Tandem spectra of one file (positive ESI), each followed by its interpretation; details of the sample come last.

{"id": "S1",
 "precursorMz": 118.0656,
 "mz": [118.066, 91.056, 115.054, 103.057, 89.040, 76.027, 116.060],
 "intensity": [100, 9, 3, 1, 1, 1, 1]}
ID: Composition C8H8N+; not identified further. A better scan would help confirm this. Eluted at 1.2 min.

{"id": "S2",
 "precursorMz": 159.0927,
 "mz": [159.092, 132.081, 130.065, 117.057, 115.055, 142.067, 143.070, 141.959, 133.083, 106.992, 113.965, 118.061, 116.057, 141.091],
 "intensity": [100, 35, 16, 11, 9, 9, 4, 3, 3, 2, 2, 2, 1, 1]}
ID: Composition C10H11N2+; not identified further. A better scan would help confirm this. Eluted at 1.2 min.
Chance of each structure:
1,2,3,4-tetrahydropyrrolo[2,3-b]indole, c1ccc2c3c([nH]c2c1)NCC3 as [M+H]+: 17%
2-amino-1-(1H-indol-3-yl)ethanol, NCC(O)c1c[nH]c2ccccc12 as [M+H-H2O]+: 3%
none of these: 80%
Fragment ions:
115.055 = C9H7+ (loss of CH4N2)
117.057 = C8H7N+•
130.065 = C9H8N+ (loss of CH3N)
132.081 = C9H10N+ (loss of HCN)
159.092 = C10H11N2+ (precursor)

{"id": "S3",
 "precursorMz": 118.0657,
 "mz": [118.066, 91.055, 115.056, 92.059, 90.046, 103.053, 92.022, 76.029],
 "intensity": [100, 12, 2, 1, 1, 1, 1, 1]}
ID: Composition C8H8N+; not identified further. A better scan would help confirm this. Eluted at 1.2 min.
Fragment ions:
91.055 = C7H7+ (loss of HCN)
118.066 = C8H8N+ (precursor)

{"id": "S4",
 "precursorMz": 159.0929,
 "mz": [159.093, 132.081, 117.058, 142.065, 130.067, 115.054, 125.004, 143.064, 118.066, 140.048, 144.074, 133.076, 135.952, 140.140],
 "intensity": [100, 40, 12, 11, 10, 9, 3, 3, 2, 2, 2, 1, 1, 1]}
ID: C10H11N2+; most likely C10H10N2 as [M+H]+. No structure assigned. Likely class: Indoles and derivatives. Eluted at 1.2 min.
Chance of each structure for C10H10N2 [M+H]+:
1,2,3,4-tetrahydropyrrolo[2,3-b]indole, c1ccc2c3c([nH]c2c1)NCC3: 39%
3-(aziridin-2-yl)-1H-indole, c1ccc2c(C3CN3)c[nH]c2c1: 10%
2-(1H-indol-3-yl)ethanimine, N=CCc1c[nH]c2ccccc12: 6%
none of these: 45%
Fragment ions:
115.054 = C9H7+ (loss of CH4N2)
117.058 = C8H7N+•
118.066 = C8H8N+ (loss of C2H3N)
132.081 = C9H10N+ (loss of HCN)
142.065 = C10H8N+ (loss of NH3)
159.093 = C10H11N2+ (precursor)

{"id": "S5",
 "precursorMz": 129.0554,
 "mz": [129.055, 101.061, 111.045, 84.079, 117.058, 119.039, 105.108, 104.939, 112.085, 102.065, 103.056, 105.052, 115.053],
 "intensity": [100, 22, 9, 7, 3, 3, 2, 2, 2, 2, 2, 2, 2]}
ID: Neutral losses: H2O to 111.045, CO to 101.061. By mass alone: 111.045 C6H7O2+. Eluted at 1.2 min.

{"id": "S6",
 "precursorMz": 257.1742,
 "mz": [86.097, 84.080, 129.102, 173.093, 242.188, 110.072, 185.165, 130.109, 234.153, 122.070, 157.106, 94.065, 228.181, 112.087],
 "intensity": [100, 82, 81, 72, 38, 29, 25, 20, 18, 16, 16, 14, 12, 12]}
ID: By mass alone: 94.065 C6H8N+, 86.097 C5H12N+, 84.080 C5H10N+. Commonly read as 86.097 (leucine or isoleucine immonium), 84.080 (lysine or pipecolate immonium), though other structures fit. Eluted at 1.3 min.

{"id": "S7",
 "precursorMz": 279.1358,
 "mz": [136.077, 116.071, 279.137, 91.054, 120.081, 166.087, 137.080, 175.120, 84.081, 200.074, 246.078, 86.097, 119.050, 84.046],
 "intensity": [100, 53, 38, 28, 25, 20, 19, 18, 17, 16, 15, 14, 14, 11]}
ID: C14H19N2O4+; most likely C14H18N2O4 as [M+H]+. No structure assigned. Likely class: Carboxylic acids and derivatives. Eluted at 1.3 min.
Fragment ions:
84.081 = C5H10N+ (loss of C9H9NO4)
86.097 = C5H12N+ (loss of C9H7NO4)
91.054 = C7H7+ (loss of C7H12N2O4)
116.071 = C5H10NO2+ (loss of C9H9NO2)
119.050 = C8H7O+ (loss of C6H12N2O3)
120.081 = C8H10N+ (loss of C6H9NO4)
136.077 = C8H10NO+ (loss of C6H9NO3)
166.087 = C9H12NO2+ (loss of C5H7NO2)
279.137 = C14H19N2O4+ (precursor)

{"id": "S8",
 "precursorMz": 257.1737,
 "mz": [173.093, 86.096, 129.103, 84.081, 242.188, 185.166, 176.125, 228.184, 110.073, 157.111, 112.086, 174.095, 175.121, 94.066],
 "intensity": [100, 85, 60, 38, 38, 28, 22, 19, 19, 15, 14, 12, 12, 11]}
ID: By mass alone: 112.086 C5H10N3+, 94.066 C6H8N+, 86.096 C5H12N+, 84.081 C5H10N+. Commonly read as 86.096 (leucine or isoleucine immonium), 84.081 (lysine or pipecolate immonium), though other structures fit. Eluted at 1.3 min.

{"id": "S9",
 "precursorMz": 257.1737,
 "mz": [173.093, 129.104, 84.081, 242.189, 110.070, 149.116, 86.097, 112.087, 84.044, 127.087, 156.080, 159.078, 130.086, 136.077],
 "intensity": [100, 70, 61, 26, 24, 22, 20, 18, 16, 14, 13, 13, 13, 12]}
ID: By mass alone: 86.097 C5H12N+, 84.081 C5H10N+. Commonly read as 86.097 (leucine or isoleucine immonium), 84.081 (lysine or pipecolate immonium), though other structures fit. Eluted at 1.3 min.

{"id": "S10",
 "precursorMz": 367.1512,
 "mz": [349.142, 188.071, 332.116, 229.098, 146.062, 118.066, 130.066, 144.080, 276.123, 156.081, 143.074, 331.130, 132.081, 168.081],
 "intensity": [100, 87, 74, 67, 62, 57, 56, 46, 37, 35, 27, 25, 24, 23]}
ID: Likely 1-beta-D-Glucopyranosyl-L-tryptophan, NC(Cc1cn(C2OC(CO)C(O)C(O)C2O)c2ccccc12)C(=O)O or a close isomer (C17H22N2O7, [M+H]+). Eluted at 1.3 min.
Chance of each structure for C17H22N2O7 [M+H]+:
1-beta-D-Glucopyranosyl-L-tryptophan, NC(Cc1cn(C2OC(CO)C(O)C(O)C2O)c2ccccc12)C(=O)O: 10%
Tryptophan 2-C-mannoside, NC(Cc1c(C2OC(CO)C(O)C(O)C2O)[nH]c2ccccc12)C(=O)O: 10%
none of these: 80%
Fragment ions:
118.066 = C8H8N+
130.066 = C9H8N+
132.081 = C9H10N+
156.081 = C11H10N+
168.081 = C12H10N+ (loss of C5H13NO7)
188.071 = C11H10NO2+ (loss of C6H13NO5)
229.098 = C13H13N2O2+ (loss of C4H10O5)
276.123 = C15H18NO4+ (loss of C2H5NO3)
331.130 = C17H19N2O5+ (loss of 2 H2O)
349.142 = C17H21N2O6+ (loss of H2O)

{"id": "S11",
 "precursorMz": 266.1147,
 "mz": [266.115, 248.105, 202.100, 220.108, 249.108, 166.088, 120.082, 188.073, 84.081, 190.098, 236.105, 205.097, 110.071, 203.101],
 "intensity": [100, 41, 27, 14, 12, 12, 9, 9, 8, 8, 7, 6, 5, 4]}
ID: C12H16N3O4+; most likely C12H15N3O4 as [M+H]+. No structure assigned. Eluted at 1.3 min.
Fragment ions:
84.081 = C5H10N+ (loss of C7H6N2O4)
110.071 = C5H8N3+ (loss of C7H8O4)
166.088 = C9H12NO2+ (loss of C3H4N2O2)
190.098 = C10H12N3O+ (loss of C2H4O3)
205.097 = C11H13N2O2+ (loss of CH3NO2)
220.108 = C11H14N3O2+ (loss of CH2O2)
248.105 = C12H14N3O3+ (loss of H2O)
266.115 = C12H16N3O4+ (precursor)

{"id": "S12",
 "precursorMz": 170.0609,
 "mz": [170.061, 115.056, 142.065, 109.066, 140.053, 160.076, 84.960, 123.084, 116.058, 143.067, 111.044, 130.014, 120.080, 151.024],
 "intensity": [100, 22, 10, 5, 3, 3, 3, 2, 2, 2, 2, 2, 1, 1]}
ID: Composition C11H8NO+; not identified further. A better scan would help confirm this. Eluted at 1.3 min.

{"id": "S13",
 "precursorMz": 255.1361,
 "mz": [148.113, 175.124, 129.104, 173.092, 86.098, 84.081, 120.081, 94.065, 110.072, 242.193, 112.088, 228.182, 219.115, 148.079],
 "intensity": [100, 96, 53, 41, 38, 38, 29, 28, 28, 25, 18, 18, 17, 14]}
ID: Best ion formula, uncertain: C12H19N2O4+. Eluted at 1.3 min.
Fragment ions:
84.081 = C5H10N+ (loss of C7H9NO4)
94.065 = C6H8N+ (loss of C6H11NO4)
120.081 = C8H10N+ (loss of C4H9NO4)
148.113 = C10H14N+ (loss of C2H5NO4)
173.092 = C7H13N2O3+ (loss of C5H6O)
175.124 = C11H15N2+ (loss of CH4O4)

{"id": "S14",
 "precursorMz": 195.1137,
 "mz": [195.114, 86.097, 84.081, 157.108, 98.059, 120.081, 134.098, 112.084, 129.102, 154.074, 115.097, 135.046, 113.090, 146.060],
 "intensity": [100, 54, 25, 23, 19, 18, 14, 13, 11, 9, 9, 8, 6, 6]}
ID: Best ion formula, uncertain: C10H15N2O2+. Eluted at 1.3 min.
Chance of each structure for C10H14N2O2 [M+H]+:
Nerbacadol, Cc1oncc1C(=O)N1CCCCC1: 15%
none of these: 85%
Fragment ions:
84.081 = C5H10N+ (loss of C5H5NO2)
86.097 = C5H12N+ (loss of C5H3NO2)
120.081 = C8H10N+ (loss of C2H5NO2)
129.102 = C6H13N2O+ (loss of C4H2O)
146.060 = C9H8NO+ (loss of CH7NO)
154.074 = C7H10N2O2+•
195.114 = C10H15N2O2+ (precursor)

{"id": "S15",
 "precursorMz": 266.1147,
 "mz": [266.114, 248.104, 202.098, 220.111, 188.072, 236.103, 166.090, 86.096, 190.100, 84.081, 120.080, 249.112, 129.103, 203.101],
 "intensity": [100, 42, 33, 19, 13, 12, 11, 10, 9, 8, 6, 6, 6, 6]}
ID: C12H16N3O4+; most likely C12H15N3O4 as [M+H]+. No structure assigned. Eluted at 1.3 min.
Fragment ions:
84.081 = C5H10N+ (loss of C7H6N2O4)
86.096 = C5H12N+ (loss of C7H4N2O4)
120.080 = C8H10N+ (loss of C4H6N2O4)
129.103 = C6H13N2O+ (loss of C6H3NO3)
202.098 = C11H12N3O+ (loss of CH2O2 + H2O)
236.103 = C11H14N3O3+ (loss of CH2O)
248.104 = C12H14N3O3+ (loss of H2O)
249.112 = C12H15N3O3+•
266.114 = C12H16N3O4+ (precursor)

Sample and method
Organism: Paraeggerthella hongkongensis
Acquired on: maXis
Preparation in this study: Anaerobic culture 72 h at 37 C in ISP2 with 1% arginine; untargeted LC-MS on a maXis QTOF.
This injection: setting: anaerobic, 37 C; strain: RC22A; medium: ISP2 with 1% arginine; method: maXis; time: 72 h
Data set: UCSF E lenta cultures of 30 isolates
